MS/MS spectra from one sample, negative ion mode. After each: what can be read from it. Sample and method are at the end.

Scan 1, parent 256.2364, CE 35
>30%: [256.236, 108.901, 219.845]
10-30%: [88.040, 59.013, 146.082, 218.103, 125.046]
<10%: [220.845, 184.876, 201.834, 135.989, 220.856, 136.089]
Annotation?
Ion formula C16H31O2-; adduct and structure open. The selected precursor is its M+1 isotope peak. The spectrum may be mixed. Elutes at 3.3 min.

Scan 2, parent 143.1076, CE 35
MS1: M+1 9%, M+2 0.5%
>30%: [59.014 [C2H3O2-], 143.107 [C8H15O2- (precursor)]]
What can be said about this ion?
Likely formula C8H16O2 ([M-H]-, ion C8H15O2-). A better scan would help confirm this. Elutes at 3.5 min.
Chance of each structure for C8H16O2 [M-H]-: 0.22 Hexyl acetate, CCCCCCOC(C)=O; 0.78 none of these

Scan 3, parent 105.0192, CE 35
>30%: [59.014 [C2H3O2-]]
Best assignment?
Ion formula C3H5O4-; adduct and structure open. A better scan would help confirm this. Elutes at 3.5 min.

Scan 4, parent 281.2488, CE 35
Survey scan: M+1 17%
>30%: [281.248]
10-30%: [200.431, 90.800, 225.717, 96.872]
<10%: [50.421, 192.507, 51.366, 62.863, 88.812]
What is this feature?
Tentative composition C18H33O2-. A better scan would help confirm this. Elutes at 3.6 min.

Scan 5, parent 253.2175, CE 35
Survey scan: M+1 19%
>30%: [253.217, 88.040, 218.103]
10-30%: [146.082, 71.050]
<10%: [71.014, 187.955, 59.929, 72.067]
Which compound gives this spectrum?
Ion formula C16H29O2-; adduct and structure open. Elutes at 3.3 min.

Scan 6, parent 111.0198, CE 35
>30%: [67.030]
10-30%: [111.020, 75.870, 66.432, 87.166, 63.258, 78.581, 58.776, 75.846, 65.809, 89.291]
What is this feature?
Tentative composition C4H3N2O2-. A better scan would help confirm this. Some main peaks are unassigned, so the spectrum may be mixed. The spectrum may be mixed. Elutes at 3.3 min.

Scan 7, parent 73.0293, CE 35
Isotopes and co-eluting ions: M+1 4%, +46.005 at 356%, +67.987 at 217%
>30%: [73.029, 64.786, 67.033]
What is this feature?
Ion formula C3H5O2-; adduct and structure open. Possibly formed in the source. Some main peaks are unassigned, so the spectrum may be mixed. Elutes at 3.6 min.

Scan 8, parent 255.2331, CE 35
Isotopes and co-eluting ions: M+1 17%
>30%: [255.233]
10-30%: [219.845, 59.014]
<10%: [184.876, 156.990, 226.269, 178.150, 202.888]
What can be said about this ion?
Ion formula C16H31O2-; adduct and structure open. Possibly formed in the source. Elutes at 3.2 min.

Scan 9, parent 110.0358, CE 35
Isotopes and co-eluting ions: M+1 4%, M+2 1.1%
>30%: [67.030 [C3H3N2-], 110.036 [C4H4N3O- (precursor)]]
<10%: [63.654, 75.286, 62.423, 59.365, 75.976, 73.868, 73.719, 93.460, 59.204]
Identity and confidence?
Likely formula C4H5N3O ([M-H]-, ion C4H4N3O-). A better scan would help confirm this. Elutes at 3.3 min.

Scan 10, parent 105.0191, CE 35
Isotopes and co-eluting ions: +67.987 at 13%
>30%: [59.013 [C2H3O2-]]
What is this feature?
Ion formula C3H5O4-; adduct and structure open. A better scan would help confirm this. Elutes at 3.4 min.

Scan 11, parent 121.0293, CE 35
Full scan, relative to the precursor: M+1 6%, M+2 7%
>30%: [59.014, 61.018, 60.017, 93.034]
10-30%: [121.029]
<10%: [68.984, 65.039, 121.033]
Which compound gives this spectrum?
Likely formula C7H6O2 ([M-H]-, ion C7H5O2-). Elutes at 3.5 min.

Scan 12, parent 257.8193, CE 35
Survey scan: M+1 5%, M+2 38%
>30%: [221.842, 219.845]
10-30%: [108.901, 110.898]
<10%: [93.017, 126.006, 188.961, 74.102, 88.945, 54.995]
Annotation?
Reads as inorganic or metal-containing ion. Elutes at 3.4 min.

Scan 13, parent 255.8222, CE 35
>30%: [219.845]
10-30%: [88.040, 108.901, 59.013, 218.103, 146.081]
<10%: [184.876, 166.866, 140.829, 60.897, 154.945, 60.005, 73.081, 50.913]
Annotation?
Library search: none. No confident formula. Neutral losses: HCl to 219.845. The spectrum may be mixed. Elutes at 3.4 min.

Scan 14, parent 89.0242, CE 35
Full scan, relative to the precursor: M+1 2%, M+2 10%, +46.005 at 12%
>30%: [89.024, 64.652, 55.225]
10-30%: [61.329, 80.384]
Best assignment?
Tentative composition C3H5O3-. Possibly formed in the source. Some main peaks are unassigned, so the spectrum may be mixed. Elutes at 3.6 min.

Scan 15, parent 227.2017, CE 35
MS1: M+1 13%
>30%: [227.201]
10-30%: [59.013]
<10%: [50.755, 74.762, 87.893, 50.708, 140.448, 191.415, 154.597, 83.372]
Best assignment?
Ion formula C14H27O2-; adduct and structure open. A better scan would help confirm this. Elutes at 3.3 min.

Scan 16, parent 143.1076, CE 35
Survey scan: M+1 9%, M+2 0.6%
>30%: [59.014 [C2H3O2-], 143.107 [C8H15O2- (precursor)]]
What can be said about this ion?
Likely formula C8H16O2 ([M-H]-, ion C8H15O2-). A better scan would help confirm this. Elutes at 3.3 min.
Chance of each structure for C8H16O2 [M-H]-: 0.22 Hexyl acetate, CCCCCCOC(C)=O; 0.78 none of these

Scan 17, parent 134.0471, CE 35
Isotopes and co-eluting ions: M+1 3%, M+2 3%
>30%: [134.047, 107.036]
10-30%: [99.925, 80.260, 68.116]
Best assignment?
Likely formula C5H5N5 ([M-H]-, ion C5H4N5-). Elutes at 3.6 min.

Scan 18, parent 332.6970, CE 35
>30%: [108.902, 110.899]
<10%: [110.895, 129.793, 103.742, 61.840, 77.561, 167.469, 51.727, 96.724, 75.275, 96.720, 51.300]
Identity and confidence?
Reads as inorganic or metal-containing ion. Elutes at 3.3 min.

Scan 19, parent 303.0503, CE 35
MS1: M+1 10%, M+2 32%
>30%: [135.031 [C5H3N4O- (piece *n1cnc2c(=O)nc[nH]c21)], 267.073 [C10H11N4O5-]]
What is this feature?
[M+Cl]- of C10H12N4O5, probably Inosine, O=c1nc[nH]c2c1ncn2C1OC(CO)C(O)C1O. Elutes at 3.3 min.
Chance of each structure for C10H12N4O5 [M+Cl]-: 0.78 Inosine, O=c1nc[nH]c2c1ncn2C1OC(CO)C(O)C1O; 0.22 none of these

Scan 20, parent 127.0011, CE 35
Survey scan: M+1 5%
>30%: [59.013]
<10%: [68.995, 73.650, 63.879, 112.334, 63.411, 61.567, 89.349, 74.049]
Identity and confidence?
Tentative composition C3H2F3O2-. A better scan would help confirm this. Some main peaks are unassigned, so the spectrum may be mixed. Elutes at 3.6 min.

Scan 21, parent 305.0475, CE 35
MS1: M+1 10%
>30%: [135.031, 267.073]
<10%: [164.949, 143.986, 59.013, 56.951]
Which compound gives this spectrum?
Likely formula C10H13ClN4O5 ([M-H]-, ion C10H12ClN4O5-). The selected precursor is its M+2 isotope peak. Elutes at 3.5 min.

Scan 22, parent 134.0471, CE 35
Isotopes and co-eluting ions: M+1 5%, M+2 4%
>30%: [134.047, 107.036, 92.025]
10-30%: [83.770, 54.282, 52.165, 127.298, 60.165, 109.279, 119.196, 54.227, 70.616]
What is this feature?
Ion formula C5H4N5-; adduct and structure open. A better scan would help confirm this. Elutes at 3.2 min.

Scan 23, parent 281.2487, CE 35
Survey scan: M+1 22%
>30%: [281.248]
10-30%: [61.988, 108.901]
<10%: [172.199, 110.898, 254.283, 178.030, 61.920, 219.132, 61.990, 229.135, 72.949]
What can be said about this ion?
Tentative composition C18H33O2-. Elutes at 3.3 min.

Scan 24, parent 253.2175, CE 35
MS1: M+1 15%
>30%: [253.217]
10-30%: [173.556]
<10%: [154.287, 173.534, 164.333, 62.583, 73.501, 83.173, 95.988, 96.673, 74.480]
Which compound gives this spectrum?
Tentative composition C16H29O2-. A better scan would help confirm this. Elutes at 3.2 min.

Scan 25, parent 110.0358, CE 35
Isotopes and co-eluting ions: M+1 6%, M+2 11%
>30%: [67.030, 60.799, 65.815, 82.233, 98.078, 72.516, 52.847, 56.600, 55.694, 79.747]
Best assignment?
Tentative composition C4H4N3O-. A better scan would help confirm this. Some main peaks are unassigned, so the spectrum may be mixed. Elutes at 3.4 min.

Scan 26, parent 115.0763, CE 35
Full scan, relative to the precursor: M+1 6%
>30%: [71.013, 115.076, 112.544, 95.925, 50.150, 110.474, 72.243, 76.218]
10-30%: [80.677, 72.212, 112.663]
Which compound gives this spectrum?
Ion formula C6H11O2-; adduct and structure open. A better scan would help confirm this. Some main peaks are unassigned, so the spectrum may be mixed. Elutes at 3.4 min.

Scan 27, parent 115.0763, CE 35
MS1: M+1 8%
>30%: [71.013 [C3H3O2-], 115.076 [C6H11O2- (precursor)], 90.085]
10-30%: [105.022, 71.050 [C4H7O-], 93.061, 68.035]
What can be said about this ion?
Likely formula C6H12O2 ([M-H]-, ion C6H11O2-). Elutes at 3.3 min.
Chance of each structure for C6H12O2 [M-H]-: 0.41 2-ethylbutyric acid, CCC(CC)C(=O)O; 0.07 4-Methylvaleric acid, CC(C)CCC(=O)O; 0.05 hexanoate, CCCCCC(=O)O; 0.47 none of these

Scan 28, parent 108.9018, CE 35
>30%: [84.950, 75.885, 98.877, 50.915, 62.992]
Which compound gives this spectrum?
Reads as inorganic or metal-containing ion. Elutes at 3.6 min.

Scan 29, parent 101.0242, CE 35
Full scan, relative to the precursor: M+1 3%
>30%: [59.013 [C2H3O2-]]
10-30%: [60.017]
<10%: [57.034 [C3H5O-], 60.068, 69.883, 87.002, 53.012, 72.087]
Annotation?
Ion formula C4H5O3-; adduct and structure open. A better scan would help confirm this. Elutes at 3.2 min.

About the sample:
Source: Vibrio cholerae
Acquired on: Thermo Fusion Orbitrap
This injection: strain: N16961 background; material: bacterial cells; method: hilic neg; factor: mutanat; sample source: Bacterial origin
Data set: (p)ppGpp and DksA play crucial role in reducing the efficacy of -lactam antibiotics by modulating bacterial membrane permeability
